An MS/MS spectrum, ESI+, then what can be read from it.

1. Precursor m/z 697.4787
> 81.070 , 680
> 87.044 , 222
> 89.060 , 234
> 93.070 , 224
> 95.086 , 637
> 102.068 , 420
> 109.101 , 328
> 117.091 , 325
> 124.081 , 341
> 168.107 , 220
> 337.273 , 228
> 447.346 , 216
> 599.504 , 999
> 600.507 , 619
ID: Ion C39H70O8P+, likely [M+H]+ of C39H69O8P; structure open. Eluted at 5.8 min.
Fragment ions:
81.070 C6H9+
87.044 C4H7O2+
93.070 C7H9+
95.086 C7H11+
109.101 C8H13+
117.091 C6H13O2+
337.273 C21H37O3+
447.346 C28H47O4+
599.504 C39H67O4+ (loss of H3PO4)

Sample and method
Sample origin: Zea mays
Instrument: Q-Exactive
Preparation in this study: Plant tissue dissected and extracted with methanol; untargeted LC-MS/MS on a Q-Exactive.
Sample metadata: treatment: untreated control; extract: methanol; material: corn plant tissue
Dataset: Corn-Bacillus Interaction V
